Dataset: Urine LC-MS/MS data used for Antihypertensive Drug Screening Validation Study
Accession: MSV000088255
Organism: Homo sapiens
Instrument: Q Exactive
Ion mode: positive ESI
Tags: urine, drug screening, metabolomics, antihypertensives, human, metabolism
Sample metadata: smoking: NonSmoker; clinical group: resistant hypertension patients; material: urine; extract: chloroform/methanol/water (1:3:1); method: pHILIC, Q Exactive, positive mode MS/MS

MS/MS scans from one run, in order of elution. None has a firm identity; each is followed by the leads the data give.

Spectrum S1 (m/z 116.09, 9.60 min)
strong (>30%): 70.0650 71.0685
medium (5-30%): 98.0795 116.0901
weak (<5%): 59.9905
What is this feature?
The ion is C5H11N2O+. The selected precursor is its M+1 isotope peak.

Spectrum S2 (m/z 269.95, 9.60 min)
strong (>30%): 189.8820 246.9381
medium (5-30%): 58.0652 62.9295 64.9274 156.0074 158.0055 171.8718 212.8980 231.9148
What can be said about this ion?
Likely inorganic or metal-containing ion.

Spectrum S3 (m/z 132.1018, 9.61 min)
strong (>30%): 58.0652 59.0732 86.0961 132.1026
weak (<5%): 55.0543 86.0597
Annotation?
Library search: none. No formula scored well. Fragments with one fitting formula: 86.0961 C5H12N+, 58.0652 C3H8N+. Commonly read as 86.0961 (leucine or isoleucine immonium), though other structures fit.

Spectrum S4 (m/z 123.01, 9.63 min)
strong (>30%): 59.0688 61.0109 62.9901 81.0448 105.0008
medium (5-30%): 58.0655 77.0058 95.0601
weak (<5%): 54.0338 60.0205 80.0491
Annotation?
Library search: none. No formula scored well.

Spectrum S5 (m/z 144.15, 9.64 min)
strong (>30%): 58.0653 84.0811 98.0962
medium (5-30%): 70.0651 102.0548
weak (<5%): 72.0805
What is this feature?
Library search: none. No formula scored well. Fragments with one fitting formula: 98.0962 C6H12N+, 84.0811 C5H10N+, 70.0651 C4H8N+, 58.0653 C3H8N+. Commonly read as 84.0811 (lysine or pipecolate immonium), 70.0651 (proline immonium), though other structures fit.

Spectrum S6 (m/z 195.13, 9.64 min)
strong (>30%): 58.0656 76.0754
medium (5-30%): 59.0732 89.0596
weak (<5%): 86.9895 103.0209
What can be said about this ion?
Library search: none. No formula scored well.

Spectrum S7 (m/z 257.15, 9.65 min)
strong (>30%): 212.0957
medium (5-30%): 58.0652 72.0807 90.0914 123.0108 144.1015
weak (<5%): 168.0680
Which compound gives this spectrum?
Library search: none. No formula scored well. Fragments with one fitting formula: 144.1015 C7H14NO2+, 90.0914 C4H12NO+, 72.0807 C4H10N+, 58.0652 C3H8N+.

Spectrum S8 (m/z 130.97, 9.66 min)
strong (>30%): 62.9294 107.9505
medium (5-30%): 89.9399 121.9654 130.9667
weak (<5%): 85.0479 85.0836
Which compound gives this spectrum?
Likely inorganic or metal-containing ion.

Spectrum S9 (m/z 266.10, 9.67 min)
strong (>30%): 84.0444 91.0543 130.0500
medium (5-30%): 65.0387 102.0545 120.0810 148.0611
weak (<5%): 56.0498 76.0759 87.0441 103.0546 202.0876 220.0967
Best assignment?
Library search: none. No formula scored well. Fragments with one fitting formula: 130.0500 C5H8NO3+, 120.0810 C8H10N+, 102.0545 C4H8NO2+, 91.0543 C7H7+, 84.0444 C4H6NO+, 65.0387 C5H5+. Commonly read as 120.0810 (phenylalanine immonium), 91.0543 (benzyl or tropylium), 84.0444 (glutamate or glutamine fragment), though other structures fit.

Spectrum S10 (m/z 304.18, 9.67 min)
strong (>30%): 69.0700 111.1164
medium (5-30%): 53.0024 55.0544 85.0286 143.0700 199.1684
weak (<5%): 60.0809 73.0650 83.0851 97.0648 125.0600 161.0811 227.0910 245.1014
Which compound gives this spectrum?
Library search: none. No formula scored well. Fragments with one fitting formula: 111.1164 C8H15+, 85.0286 C4H5O2+, 69.0700 C5H9+, 55.0544 C4H7+. Commonly read as 85.0286 (the acylcarnitine marker), though other structures fit.

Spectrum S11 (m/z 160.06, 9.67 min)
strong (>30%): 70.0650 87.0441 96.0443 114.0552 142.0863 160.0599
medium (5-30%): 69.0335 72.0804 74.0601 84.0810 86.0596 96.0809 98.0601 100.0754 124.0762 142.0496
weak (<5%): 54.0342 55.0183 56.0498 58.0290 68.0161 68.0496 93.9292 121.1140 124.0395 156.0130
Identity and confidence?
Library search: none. No formula scored well. Fragments with one fitting formula: 142.0496 C6H8NO3+, 114.0552 C5H8NO2+, 100.0754 C5H10NO+, 98.0601 C5H8NO+, 96.0443 C5H6NO+, 87.0441 C4H7O2+, 86.0596 C4H8NO+, 84.0810 C5H10N+, 74.0601 C3H8NO+, 72.0804 C4H10N+, 70.0650 C4H8N+, 69.0335 C4H5O+. Commonly read as 70.0650 (proline immonium), though other structures fit.

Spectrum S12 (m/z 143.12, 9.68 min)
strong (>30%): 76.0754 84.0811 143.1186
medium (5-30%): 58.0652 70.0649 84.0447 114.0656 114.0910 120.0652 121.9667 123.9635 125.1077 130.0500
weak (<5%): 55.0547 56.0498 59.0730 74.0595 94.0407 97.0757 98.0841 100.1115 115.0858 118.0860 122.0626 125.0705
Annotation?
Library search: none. No formula scored well. Fragments with one fitting formula: 125.1077 C7H13N2+, 84.0811 C5H10N+, 84.0447 C4H6NO+, 58.0652 C3H8N+. Commonly read as 84.0811 (lysine or pipecolate immonium), though other structures fit.

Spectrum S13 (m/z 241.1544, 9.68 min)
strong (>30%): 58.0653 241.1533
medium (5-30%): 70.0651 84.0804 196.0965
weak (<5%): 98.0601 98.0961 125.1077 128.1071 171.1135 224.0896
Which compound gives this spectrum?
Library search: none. No formula scored well. Fragments with one fitting formula: 128.1071 C7H14NO+, 125.1077 C7H13N2+, 84.0804 C5H10N+, 70.0651 C4H8N+, 58.0653 C3H8N+. Commonly read as 84.0804 (lysine or pipecolate immonium), 70.0651 (proline immonium), though other structures fit.

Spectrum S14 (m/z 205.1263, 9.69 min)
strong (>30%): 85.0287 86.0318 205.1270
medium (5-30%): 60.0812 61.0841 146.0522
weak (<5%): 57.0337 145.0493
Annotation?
The ion is C9H18NO4+. The selected precursor is its M+1 isotope peak.

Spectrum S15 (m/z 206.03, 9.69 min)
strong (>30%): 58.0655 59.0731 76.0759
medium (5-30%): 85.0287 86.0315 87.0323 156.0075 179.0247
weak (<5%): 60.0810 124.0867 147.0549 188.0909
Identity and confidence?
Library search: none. No formula scored well.

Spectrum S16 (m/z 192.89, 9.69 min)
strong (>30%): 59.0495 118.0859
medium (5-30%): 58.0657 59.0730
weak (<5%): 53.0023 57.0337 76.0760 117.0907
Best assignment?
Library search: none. No formula scored well.
